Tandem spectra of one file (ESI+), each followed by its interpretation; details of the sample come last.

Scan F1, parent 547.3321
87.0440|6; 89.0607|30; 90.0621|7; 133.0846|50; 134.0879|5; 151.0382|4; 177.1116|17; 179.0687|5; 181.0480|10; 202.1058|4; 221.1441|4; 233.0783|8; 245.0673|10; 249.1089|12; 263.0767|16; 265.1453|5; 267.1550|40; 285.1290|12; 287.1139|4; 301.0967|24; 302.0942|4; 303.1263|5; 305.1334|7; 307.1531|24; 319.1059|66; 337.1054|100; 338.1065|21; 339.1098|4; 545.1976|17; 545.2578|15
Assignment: The ion is C24H51O13+. Some main peaks are unassigned, so the spectrum may be mixed. RT 3.3 min.

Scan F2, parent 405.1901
121.0669|4; 124.0497|5; 133.0623|5; 137.0570|4; 149.0619|5 <C9H9O2+>; 161.0579|6; 163.0757|12 <C10H11O2+>; 167.0697|100 <C9H11O3+>; 168.0746|14; 181.0472|5; 187.0724|4; 193.0806|7; 219.1002|6 <C13H15O3+ loss of C9H14O4>; 233.1151|5 <C14H17O3+ loss of C8H12O4>; 405.1900|5 <C22H29O7+ precursor>
Assignment: C22H29O7+; most likely C22H28O7 as [M+H]+. No structure assigned. RT 3.5 min.
Chance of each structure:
0.30 COc1cc(CCC(=O)CC(O)CCc2cc(OC)c(O)c(OC)c2)ccc1O as [M+H]+
0.09 COc1cc(CCC2CC(O)CC(c3cc(OC)c(O)c(OC)c3)O2)ccc1O as [M+H]+
0.04 5,5'-Dimethoxysecoisolariciresinol, COc1cc(CC(CO)C(CO)Cc2cc(OC)c(O)c(OC)c2)cc(OC)c1O as [M+H-H2O]+
0.57 something else

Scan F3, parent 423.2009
161.0587|6 <C10H9O2+>; 163.0738|8 <C10H11O2+>; 167.0699|100 <C9H11O3+>; 168.0737|11; 193.0858|11 <C11H13O3+>; 205.0854|5 <C12H13O3+>; 206.0885|4; 423.1971|4
Assignment: Tentatively 5,5'-Dimethoxysecoisolariciresinol, COc1cc(CC(CO)C(CO)Cc2cc(OC)c(O)c(OC)c2)cc(OC)c1O (C22H30O8, [M+H]+). RT 3.5 min.
Chance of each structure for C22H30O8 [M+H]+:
0.58 5,5'-Dimethoxysecoisolariciresinol, COc1cc(CC(CO)C(CO)Cc2cc(OC)c(O)c(OC)c2)cc(OC)c1O
0.04 COc1cc(CC(O)C(O)CC(O)CCc2cc(OC)c(O)c(OC)c2)ccc1O
0.38 something else

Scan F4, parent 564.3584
87.0461|6 <C4H7O2+>; 89.0607|56 <C4H9O2+ from *CCOCCO>; 107.0715|7 <C4H11O3+ from *OCCOCCO>; 131.0699|6 <C6H11O3+>; 133.0855|100 <C6H13O3+ from *CCOCCOCCO>; 134.0867|7; 175.1014|4; 177.1118|39 <C8H17O4+ from *CCOCCOCCOCCO>; 181.0509|7 <C9H9O4+>; 221.1378|10 <C10H21O5+ from *CCOCCOCCOCCOCCO>; 249.1118|28 <C14H17O4+>; 251.1172|4; 265.1609|8 <C19H21O+>; 267.1556|30; 268.1579|5; 287.1126|6 <C13H19O7+>; 293.1407|4 <C16H21O5+>; 301.0955|4; 301.1361|7; 307.1529|10 <C17H23O5+>; 319.1032|14; 321.1310|10; 323.1401|10; 337.1050|29; 338.1068|5; 365.1311|5 <C11H25O13+ loss of C13H29N>; 547.3305|24 <C24H51O13+ loss of NH3>; 548.3324|6; 564.3616|8 <C24H54NO13+ precursor>
Assignment: Likely dodecaethylene glycol, OCCOCCOCCOCCOCCOCCOCCOCCOCCOCCOCCOCCO (C24H50O13, [M+NH4]+). Class: Organooxygen compounds. RT 3.3 min.
Chance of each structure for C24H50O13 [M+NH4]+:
0.82 dodecaethylene glycol, OCCOCCOCCOCCOCCOCCOCCOCCOCCOCCOCCOCCO
0.18 something else

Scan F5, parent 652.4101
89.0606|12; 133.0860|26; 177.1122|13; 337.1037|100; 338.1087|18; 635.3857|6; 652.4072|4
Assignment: Best ion formula, uncertain: C28H62NO15+. RT 3.5 min.

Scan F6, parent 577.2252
151.0405|2 <C8H7O3+>; 167.0703|3 <C9H11O3+>; 219.1004|1; 240.0813|2; 245.0692|4; 261.1096|2; 263.0786|5 <C10H15O8+>; 264.0873|2; 265.1409|19; 266.1435|5; 267.1540|5 <C13H24NaO4+>; 297.1010|2; 305.1389|2; 307.1508|2; 337.1042|34 <C18H18NaO5+>; 337.1654|3; 338.1050|4; 365.1366|7 <C20H22NaO5+>; 366.1336|2; 387.1423|1; 387.1693|2 <C18H27O9+ loss of C9H11NaO3>; 389.1129|2 <C16H21O11+ loss of C11H17NaO>; 391.1694|3 <C19H28NaO7+ loss of C8H10O5>; 393.1888|12; 415.1647|4 <C19H27O10+ loss of C8H11NaO2>; 541.1816|3; 542.1734|2; 562.2044|2; 577.2242|100 <C27H38NaO12+ precursor>
Assignment: [M+Na]+ of C27H38O12; a weak lead is Ssioriside, COc1cc(CC(CO)C(COC2OCC(O)C(O)C2O)Cc2cc(OC)c(O)c(OC)c2)cc(OC)c1O or something close to it. This ion alone may not settle the call. RT 3.5 min.

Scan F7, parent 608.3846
89.0607|34 <C4H9O2+>; 133.0854|69 <C6H13O3+>; 134.0891|4; 177.1116|33 <C8H17O4+>; 221.1372|8 <C10H21O5+>; 265.1639|6 <C12H25O6+>; 267.1556|100; 268.1594|13; 365.1348|13; 366.1394|6; 367.1741|4; 591.3581|19 <C26H55O14+ loss of NH3>; 592.3622|7; 608.3853|8 <C26H58NO14+ precursor>
Assignment: The ion is C26H58NO14+. Class: Organooxygen compounds. RT 3.4 min.

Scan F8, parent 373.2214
81.0704|5 <C6H9+>; 83.0504|5 <C5H7O+>; 85.0305|5 <C4H5O2+>; 95.0865|12 <C7H11+>; 105.0713|4 <C8H9+>; 107.0857|15 <C8H11+>; 109.0656|15 <C7H9O+>; 109.1013|88 <C8H13+>; 110.1022|10; 111.0825|5 <C7H11O+>; 119.0856|22 <C9H11+>; 121.1007|9 <C9H13+>; 123.0816|16 <C8H11O+>; 123.1171|10 <C9H15+>; 125.0960|7 <C8H13O+>; 133.1009|26 <C10H13+>; 135.1169|100 <C10H15+>; 136.1182|8; 137.0962|41 <C9H13O+>; 138.0995|6; 139.1113|6 <C9H15O+>; 149.0603|5 <C9H9O2+>; 149.1317|13 <C11H17+>; 151.1112|21 <C10H15O+>; 151.1482|42 <C11H19+>; 152.1512|4; 153.1268|12 <C10H17O+>; 165.1642|11 <C12H21+>; 171.1014|5 <C9H15O3+>; 175.1483|46 <C13H19+ loss of C6H14O7>; 176.1507|8; 189.1126|9 <C9H17O4+ loss of C10H16O3>; 193.1587|86 <C13H21O+ loss of C6H12O6>; 194.1610|9; 211.1684|73 <C13H23O2+ loss of C6H10O5>; 212.1711|10
Assignment: C19H33O7+; most likely C19H32O7 as [M+H]+. No structure assigned. Class: Fatty Acyls. RT 3.6 min.
Chance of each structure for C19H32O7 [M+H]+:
0.12 CC1=CC(=O)CC(C)(C)C1CCC(C)OC1OC(CO)C(O)C(O)C1O
0.88 something else

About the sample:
Species: Homo sapiens
Instrument: maXis
Preparation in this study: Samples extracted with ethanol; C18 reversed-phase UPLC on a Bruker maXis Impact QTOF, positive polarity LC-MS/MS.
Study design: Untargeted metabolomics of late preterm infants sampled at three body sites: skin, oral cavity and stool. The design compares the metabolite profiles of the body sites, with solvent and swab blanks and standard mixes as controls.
Material: skin swab
Clinical group: healthy late preterm infant
Method: C18 RP-UPLC maXis Impact positive mode
Accession: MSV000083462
